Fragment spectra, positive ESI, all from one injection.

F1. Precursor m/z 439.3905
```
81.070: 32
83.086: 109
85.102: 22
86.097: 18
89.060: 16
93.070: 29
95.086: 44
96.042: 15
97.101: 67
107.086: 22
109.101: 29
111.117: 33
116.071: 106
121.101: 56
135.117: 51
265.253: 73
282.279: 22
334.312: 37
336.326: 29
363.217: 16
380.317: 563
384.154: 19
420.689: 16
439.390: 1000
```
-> Tentative composition C26H51N2O3+. (p = 0.66). Eluted at 5.4 min.
Assigned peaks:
- 81.070 = C6H9+
- 83.086 = C6H11+
- 93.070 = C7H9+
- 95.086 = C7H11+
- 97.101 = C7H13+
- 109.101 = C8H13+
- 111.117 = C8H15+
- 116.071 = C5H10NO2+
- 121.101 = C9H13+
- 135.117 = C10H15+
- 265.253 = C18H33O+
- 334.312 = C22H40NO+
- 336.326 = C22H42NO+
- 380.317 = C23H42NO3+
- 439.390 = precursor

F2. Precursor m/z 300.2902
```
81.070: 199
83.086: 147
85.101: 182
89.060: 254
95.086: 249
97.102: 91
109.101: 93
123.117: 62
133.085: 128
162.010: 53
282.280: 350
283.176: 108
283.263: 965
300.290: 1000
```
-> [M+H]+ of C18H37NO2; probably Palmitoylethanolamide, CCCCCCCCCCCCCCCC(=O)NCCO or a near isomer. (p = 0.75). Eluted at 5.5 min.
Assigned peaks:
- 81.070 = C6H9+
- 83.086 = C6H11+
- 85.101 = C6H13+
- 95.086 = C7H11+
- 97.102 = C7H13+
- 109.101 = C8H13+
- 123.117 = C9H15+
- 282.280 = C18H36NO+
- 283.263 = C18H35O2+
- 300.290 = precursor
Ranked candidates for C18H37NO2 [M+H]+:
- Palmitoylethanolamide, CCCCCCCCCCCCCCCC(=O)NCCO, p=75%
- 2-aminoethyl hexadecanoate, CCCCCCCCCCCCCCCC(=O)OCCN, p=4%
- none of these, p=21%

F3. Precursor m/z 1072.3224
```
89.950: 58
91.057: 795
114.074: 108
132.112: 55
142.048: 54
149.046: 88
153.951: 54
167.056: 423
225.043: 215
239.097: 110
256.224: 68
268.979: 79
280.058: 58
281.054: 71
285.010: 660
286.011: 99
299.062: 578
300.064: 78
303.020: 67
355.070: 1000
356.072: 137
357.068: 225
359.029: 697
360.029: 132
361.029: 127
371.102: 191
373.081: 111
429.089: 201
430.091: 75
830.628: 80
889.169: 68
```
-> Reads as siloxane background ion. (p = 0.95). Eluted at 6.0 min.

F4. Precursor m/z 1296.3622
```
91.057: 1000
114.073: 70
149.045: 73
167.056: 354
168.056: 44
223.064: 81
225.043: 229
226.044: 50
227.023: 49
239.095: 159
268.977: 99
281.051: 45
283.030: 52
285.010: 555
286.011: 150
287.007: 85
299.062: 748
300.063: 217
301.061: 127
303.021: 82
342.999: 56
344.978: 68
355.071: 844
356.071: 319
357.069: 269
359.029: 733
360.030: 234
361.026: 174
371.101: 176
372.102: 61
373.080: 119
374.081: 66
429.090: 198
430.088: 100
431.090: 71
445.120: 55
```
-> Reads as siloxane background ion. (p = 0.95). Eluted at 6.2 min.

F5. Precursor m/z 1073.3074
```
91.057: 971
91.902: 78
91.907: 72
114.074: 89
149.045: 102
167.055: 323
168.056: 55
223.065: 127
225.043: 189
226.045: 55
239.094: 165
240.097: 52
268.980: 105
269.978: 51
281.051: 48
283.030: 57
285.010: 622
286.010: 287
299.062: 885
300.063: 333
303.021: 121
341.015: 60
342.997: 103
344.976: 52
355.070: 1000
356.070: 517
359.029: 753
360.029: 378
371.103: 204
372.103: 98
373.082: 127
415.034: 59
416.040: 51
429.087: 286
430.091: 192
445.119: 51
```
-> Reads as siloxane background ion. (p = 0.95). Eluted at 6.7 min.

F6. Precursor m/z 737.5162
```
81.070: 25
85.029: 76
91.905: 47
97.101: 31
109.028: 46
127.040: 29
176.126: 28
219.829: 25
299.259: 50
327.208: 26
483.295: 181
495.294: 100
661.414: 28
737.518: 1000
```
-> Small ions: 109.028 C6H5O2+, 97.101 C7H13+, 85.029 C4H5O2+, 81.070 C6H9+. Formula: undetermined. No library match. Eluted at 6.7 min.

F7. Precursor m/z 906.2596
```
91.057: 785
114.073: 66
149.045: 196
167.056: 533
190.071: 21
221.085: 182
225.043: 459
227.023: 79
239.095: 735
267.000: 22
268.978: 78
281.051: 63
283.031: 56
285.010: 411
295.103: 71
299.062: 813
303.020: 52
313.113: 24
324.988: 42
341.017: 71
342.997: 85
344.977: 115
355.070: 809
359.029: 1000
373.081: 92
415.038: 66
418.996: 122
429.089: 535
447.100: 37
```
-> Reads as siloxane background ion. (p = 0.95). Eluted at 7.2 min.

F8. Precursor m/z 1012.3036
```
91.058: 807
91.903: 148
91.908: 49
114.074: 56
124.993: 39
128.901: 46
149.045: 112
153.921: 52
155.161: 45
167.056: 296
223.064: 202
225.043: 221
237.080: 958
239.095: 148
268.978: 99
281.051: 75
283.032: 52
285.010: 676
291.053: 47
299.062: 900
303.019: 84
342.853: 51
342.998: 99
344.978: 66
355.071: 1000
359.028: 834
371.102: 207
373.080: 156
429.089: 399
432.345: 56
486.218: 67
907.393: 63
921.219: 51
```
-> Reads as siloxane background ion. (p = 0.95). Eluted at 7.3 min.

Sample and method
Source: Bacillus subtilis
Instrument: Q Exactive
Preparation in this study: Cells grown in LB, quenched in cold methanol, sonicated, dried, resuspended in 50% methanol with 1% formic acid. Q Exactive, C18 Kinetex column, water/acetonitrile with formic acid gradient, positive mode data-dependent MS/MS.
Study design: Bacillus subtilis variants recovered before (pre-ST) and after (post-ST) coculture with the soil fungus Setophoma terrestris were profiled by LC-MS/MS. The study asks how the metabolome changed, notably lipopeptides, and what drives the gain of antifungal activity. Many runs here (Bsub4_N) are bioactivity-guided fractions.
Data set: Bacillus-Fungus interaction IV
